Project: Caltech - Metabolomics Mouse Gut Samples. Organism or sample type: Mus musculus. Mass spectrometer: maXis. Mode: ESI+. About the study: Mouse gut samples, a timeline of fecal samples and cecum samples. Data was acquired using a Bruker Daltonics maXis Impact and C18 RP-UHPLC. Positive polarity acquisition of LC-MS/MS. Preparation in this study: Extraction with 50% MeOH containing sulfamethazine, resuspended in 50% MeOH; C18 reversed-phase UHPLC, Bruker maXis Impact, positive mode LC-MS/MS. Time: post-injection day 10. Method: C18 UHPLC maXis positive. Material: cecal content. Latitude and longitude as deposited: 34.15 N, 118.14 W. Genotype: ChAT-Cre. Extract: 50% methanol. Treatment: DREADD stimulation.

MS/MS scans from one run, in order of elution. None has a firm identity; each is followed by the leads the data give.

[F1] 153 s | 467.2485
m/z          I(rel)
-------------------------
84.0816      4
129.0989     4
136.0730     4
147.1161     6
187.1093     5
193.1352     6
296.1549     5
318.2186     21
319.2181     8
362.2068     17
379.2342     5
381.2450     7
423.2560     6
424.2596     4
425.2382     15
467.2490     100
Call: C22H35N4O7+; most likely C22H34N4O7 as [M+H]+. No structure assigned. Class: Carboxylic acids and derivatives. This scan alone may not settle the call.
Peak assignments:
  m/z 136.0730 C6H8N4+•
  m/z 147.1161 C11H15+
  m/z 187.1093 C13H15O+
  m/z 319.2181 C15H31N2O5+
  m/z 379.2342 C21H33NO5+•
  m/z 381.2450 C19H33N4O4+ (loss of C3H2O3)
  m/z 423.2560 C21H35N4O5+ (loss of CO2)
  m/z 425.2382 C20H33N4O6+ (loss of C2H2O)
  m/z 467.2490 precursor
Possible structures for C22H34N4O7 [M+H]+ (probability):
  CC(=O)NC(CCCCN=c1ccn(CCCCC(NC(C)=O)C(=O)O)c(C)c1O)C(=O)O: 0.24
  other: 0.76

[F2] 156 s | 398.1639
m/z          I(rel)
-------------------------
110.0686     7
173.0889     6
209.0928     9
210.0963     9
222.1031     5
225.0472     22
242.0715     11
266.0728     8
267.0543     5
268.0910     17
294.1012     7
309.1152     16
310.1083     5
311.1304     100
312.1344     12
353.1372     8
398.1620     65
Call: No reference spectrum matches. No confident formula.

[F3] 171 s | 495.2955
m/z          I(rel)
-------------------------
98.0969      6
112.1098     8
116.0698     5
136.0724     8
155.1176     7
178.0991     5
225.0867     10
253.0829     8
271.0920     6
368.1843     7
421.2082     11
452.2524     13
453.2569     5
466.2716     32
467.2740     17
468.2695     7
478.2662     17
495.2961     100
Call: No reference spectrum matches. No confident formula. Neutral losses: NH3 to 478.2662. Fragments with one fitting formula: 116.0698 C5H10NO2+, 112.1098 C7H14N+.

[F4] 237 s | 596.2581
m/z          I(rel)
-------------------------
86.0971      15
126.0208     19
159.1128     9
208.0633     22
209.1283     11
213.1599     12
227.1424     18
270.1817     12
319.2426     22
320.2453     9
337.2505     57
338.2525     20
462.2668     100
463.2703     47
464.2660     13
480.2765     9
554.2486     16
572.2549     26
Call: [M+H]+ of C26H45NO10S2; a weak lead is 3-Sulfocholyltaurine, CC(CCC(=O)NCCS(=O)(=O)O)C1CCC2C3C(O)CC4CC(OS(=O)(=O)O)CCC4(C)C3CC(O)C12C or something close to it. Class: Steroids and steroid derivatives. This scan alone may not settle the call.
Peak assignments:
  m/z 126.0208 C2H8NO3S+
  m/z 208.0633 C7H14NO4S+
  m/z 227.1424 C16H19O+
  m/z 270.1817 C18H24NO+
  m/z 464.2660 C22H42NO7S+
Possible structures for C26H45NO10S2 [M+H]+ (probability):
  3-Sulfocholyltaurine, CC(CCC(=O)NCCS(=O)(=O)O)C1CCC2C3C(O)CC4CC(OS(=O)(=O)O)CCC4(C)C3CC(O)C12C: 0.32
  CC(CCC(=O)NCCS(=O)(=O)O)C1CCC2C3C(OS(=O)(=O)O)CC4CC(O)CCC4(C)C3CC(O)C12C: 0.11
  CC(CCC(=O)NCCS(=O)(=O)O)C1CCC2C3C(OS(=O)(=O)O)C(O)C4CC(O)CCC4(C)C3CCC12C: 0.05
  other: 0.52

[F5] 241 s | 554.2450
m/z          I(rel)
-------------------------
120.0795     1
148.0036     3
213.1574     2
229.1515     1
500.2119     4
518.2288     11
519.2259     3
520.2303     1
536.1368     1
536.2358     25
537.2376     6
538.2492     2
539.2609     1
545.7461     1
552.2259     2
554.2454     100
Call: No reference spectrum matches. No confident formula. Neutral losses: 3 H2O to 500.2119. Fragments with one fitting formula: 120.0795 C8H10N+.

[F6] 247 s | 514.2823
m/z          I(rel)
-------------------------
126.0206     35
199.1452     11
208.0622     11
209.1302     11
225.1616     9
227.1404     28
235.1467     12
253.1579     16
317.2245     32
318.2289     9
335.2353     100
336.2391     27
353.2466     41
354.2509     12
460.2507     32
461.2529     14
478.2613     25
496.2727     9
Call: Tentatively 7-oxo-taurodeoxycholate, CC(CCC(=O)NCCS(=O)(=O)O)C1CCC2C3C(=O)CC4CC(O)CCC4(C)C3CC(O)C12C (C26H43NO7S, [M+H]+).
Peak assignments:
  m/z 126.0206 C2H8NO3S+
  m/z 199.1452 C15H19+
  m/z 208.0622 C7H14NO4S+
  m/z 209.1302 C16H17+
  m/z 225.1616 C17H21+
  m/z 227.1404 C16H19O+
  m/z 235.1467 C18H19+
Possible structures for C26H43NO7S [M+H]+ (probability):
  7-oxo-taurodeoxycholate, CC(CCC(=O)NCCS(=O)(=O)O)C1CCC2C3C(=O)CC4CC(O)CCC4(C)C3CC(O)C12C: 0.53
  other: 0.47

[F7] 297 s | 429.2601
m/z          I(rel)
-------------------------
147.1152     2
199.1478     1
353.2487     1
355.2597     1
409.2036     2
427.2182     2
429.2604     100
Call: Composition C24H38NaO5+; not identified further. This scan alone may not settle the call.

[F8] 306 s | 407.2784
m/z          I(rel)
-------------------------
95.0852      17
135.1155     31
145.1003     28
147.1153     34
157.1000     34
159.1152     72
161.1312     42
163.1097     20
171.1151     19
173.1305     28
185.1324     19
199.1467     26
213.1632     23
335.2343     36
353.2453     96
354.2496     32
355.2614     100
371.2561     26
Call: Composition C24H39O5+; not identified further. Class: Steroids and steroid derivatives.
Peak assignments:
  m/z 95.0852 C7H11+
  m/z 135.1155 C10H15+
  m/z 145.1003 C11H13+
  m/z 147.1153 C11H15+
  m/z 157.1000 C12H13+
  m/z 159.1152 C12H15+
  m/z 161.1312 C12H17+
  m/z 163.1097 C11H15O+
  m/z 171.1151 C13H15+
  m/z 173.1305 C13H17+
  m/z 199.1467 C15H19+
  m/z 213.1632 C16H21+
  m/z 335.2343 C24H31O+ (loss of H8O4)
  m/z 353.2453 C24H33O2+ (loss of 3 H2O)
  m/z 371.2561 C24H35O3+ (loss of 2 H2O)
